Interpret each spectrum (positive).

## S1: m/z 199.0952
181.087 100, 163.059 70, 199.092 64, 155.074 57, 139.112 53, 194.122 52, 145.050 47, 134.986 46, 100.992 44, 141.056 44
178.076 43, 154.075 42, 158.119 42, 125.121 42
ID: No formula scored well. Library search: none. Retention 64 s.

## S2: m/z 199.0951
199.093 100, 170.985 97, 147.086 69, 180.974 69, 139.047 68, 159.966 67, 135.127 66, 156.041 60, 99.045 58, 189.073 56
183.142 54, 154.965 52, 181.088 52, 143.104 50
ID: Best ion formula, uncertain: C8H16NaO4+. This ion alone may not settle the call. Some main peaks are unassigned, so the spectrum may be mixed. Retention 60 s.

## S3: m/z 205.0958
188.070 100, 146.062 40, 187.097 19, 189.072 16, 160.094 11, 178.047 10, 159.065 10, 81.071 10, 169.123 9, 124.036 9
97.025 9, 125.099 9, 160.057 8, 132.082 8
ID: Losses from the precursor: NH3 to 188.070. Low-mass fragments fit 81.071 C6H9+. No formula scored well. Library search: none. Retention 52 s.

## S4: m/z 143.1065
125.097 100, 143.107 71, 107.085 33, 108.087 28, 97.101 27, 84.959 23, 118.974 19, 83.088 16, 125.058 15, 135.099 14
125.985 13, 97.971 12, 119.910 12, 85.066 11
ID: Composition C8H15O2+; not identified further. This scan alone may not settle the call. Retention 50 s.

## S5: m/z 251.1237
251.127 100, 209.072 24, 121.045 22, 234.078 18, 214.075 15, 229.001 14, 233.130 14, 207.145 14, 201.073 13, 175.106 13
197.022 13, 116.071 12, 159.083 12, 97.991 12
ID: Low-mass fragments fit 116.071 C5H10NO2+. No formula scored well. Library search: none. Retention 54 s.

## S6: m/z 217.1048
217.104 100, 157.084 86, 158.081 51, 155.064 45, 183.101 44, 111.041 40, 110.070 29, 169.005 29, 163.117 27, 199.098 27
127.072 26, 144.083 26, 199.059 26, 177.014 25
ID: Best ion formula, uncertain: C6H13N6O3+. Retention 61 s.

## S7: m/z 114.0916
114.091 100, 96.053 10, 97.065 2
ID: Composition C6H12NO+; not identified further. This scan alone may not settle the call. Retention 50 s.

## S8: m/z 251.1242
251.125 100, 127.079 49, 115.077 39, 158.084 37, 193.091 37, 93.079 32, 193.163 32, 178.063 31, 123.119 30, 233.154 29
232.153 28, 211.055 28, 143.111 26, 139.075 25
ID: Best ion formula, uncertain: C12H20NaO4+. This scan alone may not settle the call. Some main peaks are unassigned, so the spectrum may be mixed. Retention 57 s.

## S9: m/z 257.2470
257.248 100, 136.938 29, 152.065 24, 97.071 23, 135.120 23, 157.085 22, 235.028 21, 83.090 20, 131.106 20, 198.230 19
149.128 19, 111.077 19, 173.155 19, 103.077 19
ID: Composition C16H33O2+; not identified further. This scan alone may not settle the call. Some main peaks are unassigned, so the spectrum may be mixed. Retention 51 s.

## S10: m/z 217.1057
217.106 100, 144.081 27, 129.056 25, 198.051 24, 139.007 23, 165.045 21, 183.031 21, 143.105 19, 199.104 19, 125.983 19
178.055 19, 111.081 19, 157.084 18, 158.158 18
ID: Best ion formula, uncertain: C10H17O5+. The call may need more than this one scan. Some main peaks are unassigned, so the spectrum may be mixed. Retention 60 s.

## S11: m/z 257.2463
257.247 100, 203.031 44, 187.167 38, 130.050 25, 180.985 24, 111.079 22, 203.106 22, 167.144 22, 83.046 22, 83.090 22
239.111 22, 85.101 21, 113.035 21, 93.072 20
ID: Best ion formula, uncertain: C16H33O2+. This scan alone may not settle the call. Some main peaks are unassigned, so the spectrum may be mixed. Retention 49 s.

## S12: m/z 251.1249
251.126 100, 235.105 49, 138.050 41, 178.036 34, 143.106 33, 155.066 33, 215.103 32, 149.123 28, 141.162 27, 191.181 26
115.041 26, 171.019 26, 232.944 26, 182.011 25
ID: Best ion formula, uncertain: C12H20NaO4+. This scan alone may not settle the call. Some main peaks are unassigned, so the spectrum may be mixed. Retention 60 s.

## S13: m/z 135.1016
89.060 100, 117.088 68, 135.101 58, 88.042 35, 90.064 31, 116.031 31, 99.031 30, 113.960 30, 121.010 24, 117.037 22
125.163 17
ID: Likely formula C6H14O3 ([M+H]+, ion C6H15O3+). Retention 53 s.

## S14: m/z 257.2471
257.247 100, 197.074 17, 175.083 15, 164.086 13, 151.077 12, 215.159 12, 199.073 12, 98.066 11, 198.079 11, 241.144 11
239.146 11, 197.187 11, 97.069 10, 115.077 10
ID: Best ion formula, uncertain: C16H33O2+. This scan alone may not settle the call. Some main peaks are unassigned, so the spectrum may be mixed. Retention 54 s.

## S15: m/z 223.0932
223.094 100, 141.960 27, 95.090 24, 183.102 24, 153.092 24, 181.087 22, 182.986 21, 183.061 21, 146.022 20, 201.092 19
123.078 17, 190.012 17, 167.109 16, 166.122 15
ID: Low-mass fragments fit 153.092 C9H13O2+. No formula scored well. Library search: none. Retention 53 s.

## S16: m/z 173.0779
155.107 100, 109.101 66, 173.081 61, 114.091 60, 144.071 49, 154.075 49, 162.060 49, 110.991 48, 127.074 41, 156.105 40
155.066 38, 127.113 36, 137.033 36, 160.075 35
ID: Losses from the precursor: H2O to 155.066. No formula scored well. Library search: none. Retention 60 s.

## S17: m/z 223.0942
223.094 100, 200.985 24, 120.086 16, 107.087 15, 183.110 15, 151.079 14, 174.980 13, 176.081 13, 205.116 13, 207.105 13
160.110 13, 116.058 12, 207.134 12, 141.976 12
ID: Best ion formula, uncertain: C10H16NaO4+. This scan alone may not settle the call. Some main peaks are unassigned, so the spectrum may be mixed. Retention 57 s.

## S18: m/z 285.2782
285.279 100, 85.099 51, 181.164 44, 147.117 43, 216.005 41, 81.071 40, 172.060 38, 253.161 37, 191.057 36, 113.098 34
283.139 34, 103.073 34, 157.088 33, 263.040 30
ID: Best ion formula, uncertain: C18H37O2+. This scan alone may not settle the call. Some main peaks are unassigned, so the spectrum may be mixed. Retention 53 s.

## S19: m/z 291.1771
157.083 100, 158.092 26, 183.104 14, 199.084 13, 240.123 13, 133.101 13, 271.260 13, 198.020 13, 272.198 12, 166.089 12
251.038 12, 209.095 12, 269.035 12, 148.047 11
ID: Low-mass fragments fit 158.092 C6H12N3O2+, 133.101 C10H13+. No formula scored well. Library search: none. Retention 64 s.

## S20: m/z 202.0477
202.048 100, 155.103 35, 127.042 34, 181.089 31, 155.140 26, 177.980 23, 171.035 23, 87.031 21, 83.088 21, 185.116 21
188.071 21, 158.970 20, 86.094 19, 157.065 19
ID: Composition C9H9NNaO3+; not identified further. This ion alone may not settle the call. Some main peaks are unassigned, so the spectrum may be mixed. Retention 59 s.

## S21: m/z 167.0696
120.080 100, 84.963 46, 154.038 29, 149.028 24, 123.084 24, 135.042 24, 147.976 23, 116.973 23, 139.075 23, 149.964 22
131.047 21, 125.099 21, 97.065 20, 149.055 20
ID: Losses from the precursor: CO to 139.075. No formula scored well. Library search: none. Retention 66 s.

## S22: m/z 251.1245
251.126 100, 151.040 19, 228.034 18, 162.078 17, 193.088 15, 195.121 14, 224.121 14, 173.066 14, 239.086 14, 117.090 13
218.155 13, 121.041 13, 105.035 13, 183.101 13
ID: Best ion formula, uncertain: C12H20NaO4+. This scan alone may not settle the call. Some main peaks are unassigned, so the spectrum may be mixed. Retention 65 s.

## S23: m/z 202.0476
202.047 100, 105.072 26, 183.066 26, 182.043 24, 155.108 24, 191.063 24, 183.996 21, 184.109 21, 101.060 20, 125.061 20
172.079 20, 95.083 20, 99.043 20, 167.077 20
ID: Composition C9H9NNaO3+; not identified further. This ion alone may not settle the call. Some main peaks are unassigned, so the spectrum may be mixed. Retention 55 s.

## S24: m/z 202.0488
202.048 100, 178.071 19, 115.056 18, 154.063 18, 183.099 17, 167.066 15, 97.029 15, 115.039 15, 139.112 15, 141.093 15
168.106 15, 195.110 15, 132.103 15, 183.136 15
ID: Low-mass fragments fit 97.029 C5H5O2+. No formula scored well. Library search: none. Retention 65 s.

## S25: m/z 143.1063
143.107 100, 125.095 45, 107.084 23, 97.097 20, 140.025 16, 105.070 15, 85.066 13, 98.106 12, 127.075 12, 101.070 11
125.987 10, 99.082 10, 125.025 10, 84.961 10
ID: Composition C8H15O2+; not identified further. Retention 51 s.

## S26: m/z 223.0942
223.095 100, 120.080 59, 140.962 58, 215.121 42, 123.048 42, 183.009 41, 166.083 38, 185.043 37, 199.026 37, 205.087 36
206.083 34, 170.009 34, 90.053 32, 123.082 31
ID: Low-mass fragments fit 123.082 C8H11O+. No formula scored well. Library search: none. Retention 49 s.

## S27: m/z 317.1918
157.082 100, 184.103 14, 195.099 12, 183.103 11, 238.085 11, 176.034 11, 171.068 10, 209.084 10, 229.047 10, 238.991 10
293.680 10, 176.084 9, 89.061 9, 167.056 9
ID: No formula scored well. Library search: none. Retention 61 s.

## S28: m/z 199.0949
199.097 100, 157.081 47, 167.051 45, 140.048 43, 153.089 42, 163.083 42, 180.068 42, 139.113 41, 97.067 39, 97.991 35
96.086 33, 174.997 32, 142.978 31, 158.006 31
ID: Losses from the precursor: CH2O2 to 153.089. No formula scored well. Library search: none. Retention 57 s.

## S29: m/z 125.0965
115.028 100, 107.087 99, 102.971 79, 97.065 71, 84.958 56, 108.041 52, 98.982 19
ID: Losses from the precursor: H2O to 107.087, C2H4 to 97.065. No formula scored well. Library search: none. Retention 58 s.

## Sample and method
Organism or sample type: Homo sapiens
Instrument: maXis
Preparation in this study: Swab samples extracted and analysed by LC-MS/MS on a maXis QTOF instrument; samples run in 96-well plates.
Material: skin of right hand
Project: Amazon skin and environmental samples
